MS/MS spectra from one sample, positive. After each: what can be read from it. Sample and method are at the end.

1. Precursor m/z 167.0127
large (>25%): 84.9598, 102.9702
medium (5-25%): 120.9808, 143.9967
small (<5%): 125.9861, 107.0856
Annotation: Likely inorganic or metal-containing ion. Estimated probability 0.80. It comes off at 2.6 min.

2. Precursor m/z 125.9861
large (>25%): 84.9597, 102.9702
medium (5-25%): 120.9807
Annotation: Likely calcium adduct ion: CaC3H4NO2+. Estimated probability 0.65. It comes off at 2.7 min.

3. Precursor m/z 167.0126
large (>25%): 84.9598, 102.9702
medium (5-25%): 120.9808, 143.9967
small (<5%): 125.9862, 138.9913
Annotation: Likely inorganic or metal-containing ion. Estimated probability 0.80. It comes off at 2.7 min.

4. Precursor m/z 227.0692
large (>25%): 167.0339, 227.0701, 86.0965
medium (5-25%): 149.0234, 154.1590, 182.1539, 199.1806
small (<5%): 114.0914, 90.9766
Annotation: Losses from the precursor: C6H6 to 149.0234. Small ions: 86.0965 C5H12N+. Formula: undetermined. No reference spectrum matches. It comes off at 2.7 min.

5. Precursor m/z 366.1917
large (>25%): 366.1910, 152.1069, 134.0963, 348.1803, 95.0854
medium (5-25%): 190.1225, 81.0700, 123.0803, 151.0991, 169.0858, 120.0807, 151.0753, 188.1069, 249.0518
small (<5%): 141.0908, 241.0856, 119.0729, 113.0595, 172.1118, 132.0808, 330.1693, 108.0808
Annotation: Likely formula C19H27NO6 ([M+H]+, ion C19H28NO6+). Estimated probability 0.84. It comes off at 2.7 min.
Peak assignments: m/z 366.1910 precursor | m/z 348.1803 C19H26NO5+ (H2O lost) | m/z 190.1225 C12H16NO+ (C7H12O5 lost) | m/z 188.1069 C12H14NO+ (C7H14O5 lost) | m/z 172.1118 C12H14N+ (C7H14O6 lost) | m/z 169.0858 C9H13O3+ (C10H15NO3 lost) | m/z 152.1069 C9H14NO+ | m/z 151.0991 C9H13NO+• | m/z 151.0753 C9H11O2+ | m/z 141.0908 C8H13O2+ | m/z 134.0963 C9H12N+ | m/z 132.0808 C9H10N+ | m/z 123.0803 C8H11O+ | m/z 120.0807 C8H10N+ | m/z 113.0595 C6H9O2+ | m/z 95.0854 C7H11+ | m/z 81.0700 C6H9+

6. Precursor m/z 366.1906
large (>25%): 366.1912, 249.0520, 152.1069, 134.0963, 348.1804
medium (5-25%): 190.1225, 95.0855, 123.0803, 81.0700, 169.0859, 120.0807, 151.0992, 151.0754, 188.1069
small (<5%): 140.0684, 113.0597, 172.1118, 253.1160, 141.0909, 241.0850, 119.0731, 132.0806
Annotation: Likely formula C19H27NO6 ([M+H]+, ion C19H28NO6+). Estimated probability 0.81. It comes off at 2.8 min.
Peak assignments: m/z 366.1912 precursor | m/z 348.1804 C19H26NO5+ (H2O lost) | m/z 190.1225 C12H16NO+ (C7H12O5 lost) | m/z 188.1069 C12H14NO+ (C7H14O5 lost) | m/z 172.1118 C12H14N+ (C7H14O6 lost) | m/z 169.0859 C9H13O3+ (C10H15NO3 lost) | m/z 152.1069 C9H14NO+ | m/z 151.0992 C9H13NO+• | m/z 151.0754 C9H11O2+ | m/z 141.0909 C8H13O2+ | m/z 134.0963 C9H12N+ | m/z 123.0803 C8H11O+ | m/z 120.0807 C8H10N+ | m/z 113.0597 C6H9O2+ | m/z 95.0855 C7H11+ | m/z 81.0700 C6H9+

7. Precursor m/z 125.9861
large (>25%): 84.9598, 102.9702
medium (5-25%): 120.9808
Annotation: Likely calcium adduct ion: CaC3H4NO2+. Estimated probability 0.65. It comes off at 2.8 min.

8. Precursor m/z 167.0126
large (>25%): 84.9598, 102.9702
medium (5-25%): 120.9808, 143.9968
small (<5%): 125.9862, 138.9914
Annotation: Likely inorganic or metal-containing ion. Estimated probability 0.80. It comes off at 2.8 min.

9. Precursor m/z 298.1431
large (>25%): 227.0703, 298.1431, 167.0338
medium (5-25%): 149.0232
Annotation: Ion formula probably C18H20NO3+. Estimated probability 0.81. It comes off at 2.8 min.
Peak assignments: m/z 298.1431 precursor | m/z 227.0703 C14H11O3+ (C4H9N lost) | m/z 149.0232 C8H5O3+ (C10H15N lost)

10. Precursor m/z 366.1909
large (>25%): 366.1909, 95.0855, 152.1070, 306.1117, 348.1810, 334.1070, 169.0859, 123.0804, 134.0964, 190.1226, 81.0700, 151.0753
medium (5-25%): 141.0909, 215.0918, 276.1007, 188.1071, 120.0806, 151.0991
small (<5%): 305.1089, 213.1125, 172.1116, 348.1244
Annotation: Likely formula C19H27NO6 ([M+H]+, ion C19H28NO6+). Estimated probability 0.82. It comes off at 2.9 min.
Peak assignments: m/z 366.1909 precursor | m/z 348.1810 C19H26NO5+ (H2O lost) | m/z 215.0918 C10H15O5+ (C9H13NO lost) | m/z 213.1125 C11H17O4+ (C8H11NO2 lost) | m/z 190.1226 C12H16NO+ (C7H12O5 lost) | m/z 188.1071 C12H14NO+ (C7H14O5 lost) | m/z 172.1116 C12H14N+ (C7H14O6 lost) | m/z 169.0859 C9H13O3+ (C10H15NO3 lost) | m/z 152.1070 C9H14NO+ | m/z 151.0753 C9H11O2+ | m/z 141.0909 C8H13O2+ | m/z 134.0964 C9H12N+ | m/z 123.0804 C8H11O+ | m/z 120.0806 C8H10N+ | m/z 95.0855 C7H11+ | m/z 81.0700 C6H9+

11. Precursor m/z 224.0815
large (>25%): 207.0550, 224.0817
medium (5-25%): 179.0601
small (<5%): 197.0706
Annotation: [M+H]+ of C13H9N3O, probably phenazine-1-carboxamide, NC(=O)c1cccc2nc3ccccc3nc12. Estimated probability 0.86. It comes off at 3.0 min.
Possible structures for C13H9N3O [M+H]+ (probability): 0.86 phenazine-1-carboxamide, NC(=O)c1cccc2nc3ccccc3nc12 | 0.14 not listed
Peak assignments: m/z 224.0817 precursor | m/z 207.0550 C13H7N2O+ (NH3 lost) | m/z 179.0601 C12H7N2+ (CH3NO lost)

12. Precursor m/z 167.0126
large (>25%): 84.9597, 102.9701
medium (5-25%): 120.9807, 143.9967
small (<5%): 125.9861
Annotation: Likely inorganic or metal-containing ion. Estimated probability 0.80. It comes off at 3.0 min.

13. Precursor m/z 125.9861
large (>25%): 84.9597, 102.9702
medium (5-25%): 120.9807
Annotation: Likely calcium adduct ion: CaC3H4NO2+. Estimated probability 0.65. It comes off at 3.0 min.

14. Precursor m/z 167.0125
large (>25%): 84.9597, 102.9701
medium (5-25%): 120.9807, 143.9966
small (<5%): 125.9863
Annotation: Likely inorganic or metal-containing ion. Estimated probability 0.80. It comes off at 3.1 min.

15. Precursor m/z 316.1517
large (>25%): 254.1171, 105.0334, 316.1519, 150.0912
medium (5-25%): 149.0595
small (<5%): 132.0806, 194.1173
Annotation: Composition C16H23NNaO4+; not identified further. This ion alone may not settle the call. It comes off at 3.2 min.

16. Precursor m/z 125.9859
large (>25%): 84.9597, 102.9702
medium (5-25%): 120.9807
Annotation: Likely calcium adduct ion: CaC3H4NO2+. Estimated probability 0.65. It comes off at 3.2 min.

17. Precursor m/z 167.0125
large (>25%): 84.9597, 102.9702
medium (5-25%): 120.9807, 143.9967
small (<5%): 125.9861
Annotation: Likely inorganic or metal-containing ion. Estimated probability 0.80. It comes off at 3.2 min.

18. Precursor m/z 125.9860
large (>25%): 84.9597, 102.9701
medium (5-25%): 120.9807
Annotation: Likely calcium adduct ion: CaC3H4NO2+. Estimated probability 0.65. It comes off at 3.3 min.

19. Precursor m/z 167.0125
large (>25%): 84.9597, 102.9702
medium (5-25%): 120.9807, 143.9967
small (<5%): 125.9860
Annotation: Likely inorganic or metal-containing ion. Estimated probability 0.80. It comes off at 3.3 min.

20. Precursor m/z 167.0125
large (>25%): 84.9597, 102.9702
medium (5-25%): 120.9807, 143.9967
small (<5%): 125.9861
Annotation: Likely inorganic or metal-containing ion. Estimated probability 0.80. It comes off at 3.4 min.

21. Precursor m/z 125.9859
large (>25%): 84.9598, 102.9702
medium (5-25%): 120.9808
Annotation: Likely calcium adduct ion: CaC3H4NO2+. Estimated probability 0.65. It comes off at 3.5 min.

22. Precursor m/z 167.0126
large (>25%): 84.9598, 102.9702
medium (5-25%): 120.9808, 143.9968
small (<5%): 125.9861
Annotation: Likely inorganic or metal-containing ion. Estimated probability 0.80. It comes off at 3.5 min.

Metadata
Species: Homo sapiens
Mass spectrometer: Q Exactive
Preparation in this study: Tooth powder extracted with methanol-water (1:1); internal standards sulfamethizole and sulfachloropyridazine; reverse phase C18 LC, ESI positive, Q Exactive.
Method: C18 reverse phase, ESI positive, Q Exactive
Extract: methanol-water (1:1)
Material: tooth powder
Clinical group: no disease reported
Study: phase2 1000 teeth
Tags: Teeth, Stains
